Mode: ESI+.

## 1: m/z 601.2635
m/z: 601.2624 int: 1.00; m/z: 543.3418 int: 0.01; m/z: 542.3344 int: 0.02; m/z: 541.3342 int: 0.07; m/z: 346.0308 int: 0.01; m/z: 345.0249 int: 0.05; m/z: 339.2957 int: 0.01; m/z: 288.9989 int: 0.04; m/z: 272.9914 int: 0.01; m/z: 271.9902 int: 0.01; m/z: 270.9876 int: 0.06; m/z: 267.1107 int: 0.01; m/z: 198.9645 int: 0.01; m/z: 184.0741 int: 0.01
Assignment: Tentative composition C30H42NaO11+. A better scan would help confirm this. Elutes at 7.0 min.

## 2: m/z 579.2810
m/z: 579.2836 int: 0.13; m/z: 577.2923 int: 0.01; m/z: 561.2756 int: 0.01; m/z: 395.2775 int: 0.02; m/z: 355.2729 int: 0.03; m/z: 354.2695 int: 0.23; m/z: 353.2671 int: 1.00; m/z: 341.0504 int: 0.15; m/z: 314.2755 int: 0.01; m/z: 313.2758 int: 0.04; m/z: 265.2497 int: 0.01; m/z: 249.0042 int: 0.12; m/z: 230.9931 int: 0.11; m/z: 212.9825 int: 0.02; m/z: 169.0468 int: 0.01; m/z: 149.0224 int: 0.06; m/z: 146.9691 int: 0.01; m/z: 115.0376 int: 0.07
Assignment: Likely the lipid SQMG 16:0 (C25H48O11S, [M+Na]+). (p = 0.75). Elutes at 7.0 min.
Peak assignments: m/z 115.0376 C3H8NaO3+ | m/z 341.0504 C9H18NaO10S+ | m/z 353.2671 C19H38NaO4+ | m/z 579.2836 C25H48NaO11S+ (precursor)

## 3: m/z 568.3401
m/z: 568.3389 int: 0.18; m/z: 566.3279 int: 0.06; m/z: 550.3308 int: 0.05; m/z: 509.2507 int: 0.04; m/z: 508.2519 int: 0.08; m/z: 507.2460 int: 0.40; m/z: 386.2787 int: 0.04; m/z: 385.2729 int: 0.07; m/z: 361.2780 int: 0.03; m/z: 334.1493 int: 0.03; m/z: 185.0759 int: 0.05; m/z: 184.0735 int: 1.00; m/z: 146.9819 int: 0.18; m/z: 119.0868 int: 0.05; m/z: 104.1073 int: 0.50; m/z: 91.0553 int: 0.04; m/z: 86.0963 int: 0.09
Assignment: Likely the lipid LPC 22:6 (C30H50NO7P, [M+H]+). (p = 0.84). Elutes at 6.3 min.
Peak assignments: m/z 86.0963 C5H12N+ | m/z 91.0553 C7H7+ | m/z 104.1073 C5H14NO+ | m/z 184.0735 C5H15NO4P+ | m/z 550.3308 C30H49NO6P+ (H2O lost) | m/z 568.3389 C30H51NO7P+ (precursor)

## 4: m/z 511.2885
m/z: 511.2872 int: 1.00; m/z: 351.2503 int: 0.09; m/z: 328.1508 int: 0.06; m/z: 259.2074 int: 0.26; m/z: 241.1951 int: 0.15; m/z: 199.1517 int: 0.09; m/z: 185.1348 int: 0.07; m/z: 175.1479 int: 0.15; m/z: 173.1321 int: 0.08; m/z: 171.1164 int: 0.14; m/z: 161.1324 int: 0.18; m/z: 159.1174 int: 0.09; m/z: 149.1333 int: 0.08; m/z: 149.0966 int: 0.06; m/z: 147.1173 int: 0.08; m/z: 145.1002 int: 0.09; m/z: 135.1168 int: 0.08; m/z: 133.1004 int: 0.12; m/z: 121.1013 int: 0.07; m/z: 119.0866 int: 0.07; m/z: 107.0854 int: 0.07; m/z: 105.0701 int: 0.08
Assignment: By mass alone: 173.1321 C13H17+, 171.1164 C13H15+, 161.1324 C12H17+, 159.1174 C12H15+, 149.1333 C11H17+, 149.0966 C10H13O+, 147.1173 C11H15+, 135.1168 C10H15+, 121.1013 C9H13+, 107.0854 C8H11+, 105.0701 C8H9+. Elutes at 6.1 min.

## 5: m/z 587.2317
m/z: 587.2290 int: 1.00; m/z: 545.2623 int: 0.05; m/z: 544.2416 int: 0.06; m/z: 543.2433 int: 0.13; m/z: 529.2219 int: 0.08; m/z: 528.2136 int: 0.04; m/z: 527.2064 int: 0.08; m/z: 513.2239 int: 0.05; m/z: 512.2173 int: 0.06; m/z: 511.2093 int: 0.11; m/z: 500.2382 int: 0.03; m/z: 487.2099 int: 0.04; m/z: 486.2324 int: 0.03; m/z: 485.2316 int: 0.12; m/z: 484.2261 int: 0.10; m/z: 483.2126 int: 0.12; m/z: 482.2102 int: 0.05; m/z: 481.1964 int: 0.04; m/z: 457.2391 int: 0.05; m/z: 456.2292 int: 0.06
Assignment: Mass differences fit CO2 to 543.2433. Candidate ion formulas, none certain: C30H34F3N4O3S+ 0.10. Elutes at 7.8 min.

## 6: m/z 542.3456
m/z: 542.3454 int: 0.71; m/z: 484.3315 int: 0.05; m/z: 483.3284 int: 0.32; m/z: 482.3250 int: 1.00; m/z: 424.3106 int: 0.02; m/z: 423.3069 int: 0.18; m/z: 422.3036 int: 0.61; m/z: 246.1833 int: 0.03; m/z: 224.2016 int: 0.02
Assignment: C30H49NNaO6+; most likely C30H49NO6 as [M+Na]+. No structure assigned. (p = 0.75). Elutes at 7.8 min.
Chance of each structure for C30H49NO6 [M+Na]+: CCOC(=O)NCCC(C)C1CCC2C3C(OC(C)=O)CC4CC(OC(C)=O)CCC4(C)C3CCC12C: 0.06 | COC(=O)C1(OC(C)=O)CC2(C)C(CCC3C2CCC2(C)C(NCCC(C)C)CCC32)CC1OC(C)=O: 0.06 | CCCCCC(CCC)CC(CC(OC(C)=O)C1(Cc2ccc(O)c(OC)c2)CCNCC1)OC(C)=O: 0.05 | COC(=O)C1CCC2C3CCC4CC(OC(C)=O)C(OC(C)=O)CC4(C)C3C(NCCC(C)C)CC12C: 0.04 | not listed: 0.79
Peak assignments: m/z 422.3036 C26H41NNaO2+ | m/z 482.3250 C28H45NNaO4+ (C2H4O2 lost) | m/z 542.3454 C30H49NNaO6+ (precursor)

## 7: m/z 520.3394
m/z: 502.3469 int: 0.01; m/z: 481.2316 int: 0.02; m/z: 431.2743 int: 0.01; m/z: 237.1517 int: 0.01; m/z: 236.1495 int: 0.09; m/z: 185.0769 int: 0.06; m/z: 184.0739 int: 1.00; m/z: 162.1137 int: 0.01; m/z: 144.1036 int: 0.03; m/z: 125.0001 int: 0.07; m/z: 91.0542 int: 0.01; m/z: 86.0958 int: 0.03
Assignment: Likely the lipid LPC 18:2 (C26H50NO7P, [M+H]+). (p = 0.83). Elutes at 6.2 min.
Peak assignments: m/z 125.0001 C2H6O4P+ | m/z 184.0739 C5H15NO4P+

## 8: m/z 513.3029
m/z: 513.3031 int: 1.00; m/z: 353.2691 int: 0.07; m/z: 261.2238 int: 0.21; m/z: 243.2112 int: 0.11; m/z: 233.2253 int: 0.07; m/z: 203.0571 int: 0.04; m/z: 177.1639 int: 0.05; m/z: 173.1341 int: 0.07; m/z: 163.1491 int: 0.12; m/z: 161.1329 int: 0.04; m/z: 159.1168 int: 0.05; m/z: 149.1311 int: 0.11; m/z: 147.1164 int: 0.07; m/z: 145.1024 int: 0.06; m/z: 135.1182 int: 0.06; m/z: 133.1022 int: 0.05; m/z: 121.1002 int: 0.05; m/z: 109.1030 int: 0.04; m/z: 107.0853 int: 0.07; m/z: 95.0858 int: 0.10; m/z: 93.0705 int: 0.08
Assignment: By mass alone: 163.1491 C12H19+, 161.1329 C12H17+, 159.1168 C12H15+, 147.1164 C11H15+, 133.1022 C10H13+, 107.0853 C8H11+, 95.0858 C7H11+, 93.0705 C7H9+. Elutes at 6.4 min.

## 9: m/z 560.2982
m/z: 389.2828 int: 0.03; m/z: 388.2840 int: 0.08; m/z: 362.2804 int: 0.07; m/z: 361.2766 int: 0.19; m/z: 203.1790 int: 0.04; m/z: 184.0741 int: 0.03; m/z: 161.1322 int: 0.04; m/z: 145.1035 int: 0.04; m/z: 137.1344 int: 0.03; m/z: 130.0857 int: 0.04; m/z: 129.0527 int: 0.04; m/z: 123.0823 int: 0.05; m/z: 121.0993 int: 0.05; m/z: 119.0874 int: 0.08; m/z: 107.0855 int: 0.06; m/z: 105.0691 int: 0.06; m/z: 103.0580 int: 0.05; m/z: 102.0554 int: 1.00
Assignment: C27H47NO9P+; most likely C27H46NO9P as [M+H]+. No structure assigned. (p = 0.84). Elutes at 6.4 min.
Chance of each structure for C27H46NO9P [M+H]+: CCCCCC=CCC=CCC=CCC=CCCCC(=O)OC(CO)COP(=O)(O)OCCNCC(=O)O (in silico): 0.05 | CCCCCC=CCC=CCC=CCC=CCCCC(=O)OC(CO)COP(=O)(O)OCC(N)C(=O)OC (in silico): 0.05 | not listed: 0.90
Peak assignments: m/z 102.0554 C4H8NO2+ | m/z 105.0691 C8H9+ | m/z 107.0855 C8H11+ | m/z 130.0857 C6H12NO2+ | m/z 361.2766 C26H35N+• | m/z 388.2840 C24H38NO3+

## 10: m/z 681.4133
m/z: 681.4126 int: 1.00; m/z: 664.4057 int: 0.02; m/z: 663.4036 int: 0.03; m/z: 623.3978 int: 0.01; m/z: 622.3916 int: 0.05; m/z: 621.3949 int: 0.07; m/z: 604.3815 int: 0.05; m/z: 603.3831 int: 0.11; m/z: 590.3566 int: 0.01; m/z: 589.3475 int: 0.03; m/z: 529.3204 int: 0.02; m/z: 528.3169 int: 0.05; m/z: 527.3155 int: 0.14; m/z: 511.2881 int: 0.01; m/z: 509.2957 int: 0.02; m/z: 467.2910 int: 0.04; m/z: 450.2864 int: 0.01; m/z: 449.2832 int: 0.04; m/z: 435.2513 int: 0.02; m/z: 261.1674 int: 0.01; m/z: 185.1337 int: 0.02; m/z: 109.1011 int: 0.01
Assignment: [M+Na]+ of C42H58O6, probably Fucoxanthin, CC(=O)OC1CC(C)(C)C(=C=CC(C)=CC=CC(C)=CC=CC=C(C)C=CC=C(C)C(=O)CC23OC2(C)CC(O)CC3(C)C)C(C)(O)C1. Class: Prenol lipids. (p = 0.80). Elutes at 8.6 min.
Chance of each structure for C42H58O6 [M+Na]+: Fucoxanthin, CC(=O)OC1CC(C)(C)C(=C=CC(C)=CC=CC(C)=CC=CC=C(C)C=CC=C(C)C(=O)CC23OC2(C)CC(O)CC3(C)C)C(C)(O)C1: 0.80 | CC(=O)OC1CC(C)(C)C2(C=CC(C)=CC=CC(C)=CC=CC=C(C)C=CC=C(C)C(=O)CC34OC3(C)CC(O)CC4(C)C)OC2(C)C1: 0.03 | not listed: 0.17
Peak assignments: m/z 109.1011 C8H13+ | m/z 185.1337 C14H17+ | m/z 435.2513 C26H36NaO4+ | m/z 467.2910 C31H40NaO2+ | m/z 590.3566 C35H51NaO6+• | m/z 663.4036 C42H56NaO5+ (H2O lost) | m/z 681.4126 C42H58NaO6+ (precursor)

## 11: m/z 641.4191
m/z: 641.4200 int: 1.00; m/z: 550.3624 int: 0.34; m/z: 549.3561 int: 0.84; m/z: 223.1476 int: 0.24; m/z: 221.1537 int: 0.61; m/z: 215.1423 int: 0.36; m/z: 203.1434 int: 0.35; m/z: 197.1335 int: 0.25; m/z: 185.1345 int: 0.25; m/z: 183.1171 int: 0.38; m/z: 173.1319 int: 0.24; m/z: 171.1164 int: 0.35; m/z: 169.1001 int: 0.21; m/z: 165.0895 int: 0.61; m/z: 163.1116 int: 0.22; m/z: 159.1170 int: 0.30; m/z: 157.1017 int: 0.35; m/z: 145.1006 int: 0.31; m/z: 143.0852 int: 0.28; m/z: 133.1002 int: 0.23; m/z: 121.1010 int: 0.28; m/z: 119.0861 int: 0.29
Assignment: Tentative composition C40H58NaO5+. Another ion of the same compound would help confirm this. (p = 0.59). Elutes at 6.7 min.
Peak assignments: m/z 119.0861 C9H11+ | m/z 121.1010 C9H13+ | m/z 143.0852 C11H11+ | m/z 145.1006 C11H13+ | m/z 157.1017 C12H13+ | m/z 159.1170 C12H15+ | m/z 163.1116 C11H15O+ | m/z 165.0895 C8H14NaO2+ | m/z 171.1164 C13H15+ | m/z 173.1319 C13H17+ | m/z 183.1171 C14H15+ | m/z 197.1335 C15H17+ | m/z 203.1434 C14H19O+ | m/z 215.1423 C15H19O+ | m/z 221.1537 C14H21O2+ | m/z 223.1476 C17H19+ | m/z 641.4200 C40H58NaO5+ (precursor)

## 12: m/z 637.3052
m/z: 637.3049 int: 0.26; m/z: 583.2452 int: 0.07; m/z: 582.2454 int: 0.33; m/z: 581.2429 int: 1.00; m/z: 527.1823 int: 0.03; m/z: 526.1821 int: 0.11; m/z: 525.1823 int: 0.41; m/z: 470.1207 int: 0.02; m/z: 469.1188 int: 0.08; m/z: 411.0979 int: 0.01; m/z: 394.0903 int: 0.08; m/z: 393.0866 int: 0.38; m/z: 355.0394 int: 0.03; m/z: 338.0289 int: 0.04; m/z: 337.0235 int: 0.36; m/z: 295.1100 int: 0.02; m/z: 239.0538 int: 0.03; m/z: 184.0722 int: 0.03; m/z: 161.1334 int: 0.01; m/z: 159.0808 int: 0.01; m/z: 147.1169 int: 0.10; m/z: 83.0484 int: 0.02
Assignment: Tentative composition C33H51O8P2+. (p = 0.58). Elutes at 8.6 min.
Peak assignments: m/z 147.1169 C11H15+ | m/z 337.0235 C11H15O8P2+ | m/z 393.0866 C15H23O8P2+ | m/z 469.1188 C21H27O8P2+ | m/z 525.1823 C25H35O8P2+ | m/z 581.2429 C29H43O8P2+ (C4H8 lost) | m/z 637.3049 C33H51O8P2+ (precursor)

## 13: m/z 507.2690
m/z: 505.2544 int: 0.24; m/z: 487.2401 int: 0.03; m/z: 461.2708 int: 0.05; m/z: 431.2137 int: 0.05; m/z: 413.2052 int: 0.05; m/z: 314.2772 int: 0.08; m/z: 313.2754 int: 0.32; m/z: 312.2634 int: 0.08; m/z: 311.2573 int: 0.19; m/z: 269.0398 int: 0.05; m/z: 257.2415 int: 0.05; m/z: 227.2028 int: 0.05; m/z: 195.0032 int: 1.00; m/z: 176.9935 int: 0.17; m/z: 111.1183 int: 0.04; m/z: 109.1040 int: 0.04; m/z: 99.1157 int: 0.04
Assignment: Likely the lipid LPG 16:0 (C22H45O9P, [M+Na]+). (p = 0.81). Elutes at 7.2 min.
Peak assignments: m/z 176.9935 C3H7NaO5P+ | m/z 195.0032 C3H9NaO6P+ | m/z 313.2754 C19H37O3+

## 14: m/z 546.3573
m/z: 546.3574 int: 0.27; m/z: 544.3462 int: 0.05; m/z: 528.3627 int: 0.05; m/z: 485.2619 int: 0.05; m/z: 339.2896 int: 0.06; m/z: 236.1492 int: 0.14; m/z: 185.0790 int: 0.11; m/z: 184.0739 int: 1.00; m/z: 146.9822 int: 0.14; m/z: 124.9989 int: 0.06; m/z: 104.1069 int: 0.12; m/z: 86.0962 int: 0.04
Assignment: Likely the lipid LPC 20:3 (C28H52NO7P, [M+H]+). (p = 0.71). Elutes at 6.6 min.
Peak assignments: m/z 86.0962 C5H12N+ | m/z 104.1069 C5H14NO+ | m/z 184.0739 C5H15NO4P+ | m/z 339.2896 C21H39O3+ | m/z 546.3574 C28H53NO7P+ (precursor)

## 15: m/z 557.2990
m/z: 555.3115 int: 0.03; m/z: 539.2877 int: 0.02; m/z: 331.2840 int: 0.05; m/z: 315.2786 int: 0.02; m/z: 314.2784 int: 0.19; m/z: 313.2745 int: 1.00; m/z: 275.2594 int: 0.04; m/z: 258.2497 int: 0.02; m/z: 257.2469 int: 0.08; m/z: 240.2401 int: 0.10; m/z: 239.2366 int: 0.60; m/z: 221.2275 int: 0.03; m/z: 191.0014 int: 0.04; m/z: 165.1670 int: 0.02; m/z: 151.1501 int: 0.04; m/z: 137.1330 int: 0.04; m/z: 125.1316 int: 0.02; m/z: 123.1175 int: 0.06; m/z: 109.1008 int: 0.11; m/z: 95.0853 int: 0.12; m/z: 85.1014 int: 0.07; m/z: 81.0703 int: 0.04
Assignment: A weak lead: SQMG 16:0, C25H48O11S, [M+H]+. (p = 0.66). Elutes at 7.0 min.
Peak assignments: m/z 81.0703 C6H9+ | m/z 85.1014 C6H13+ | m/z 95.0853 C7H11+ | m/z 109.1008 C8H13+ | m/z 123.1175 C9H15+ | m/z 137.1330 C10H17+ | m/z 191.0014 C6H7O5S+ | m/z 239.2366 C16H31O+ | m/z 257.2469 C16H33O2+ | m/z 313.2745 C19H37O3+ | m/z 331.2840 C19H39O4+

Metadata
Organism: Kyphosus
MS platform: maXis
Study design: Untargeted LC-MS/MS of digesta from gut subsections of Kyphosus fish (stomach, midgut, hindgut, pyloric caeca) to describe how gut metabolomes change along the gastrointestinal tract. The design is observational, with five fish sampled at several gut positions, paired with 16S microbiota profiling.
Extract: 50% MeOH/H2O
Method: polar C18, ESI positive, DDA, maXis HD
Material: gut digesta
Gut section: stomach
Study: Fishgut Samples from Kona June 2019
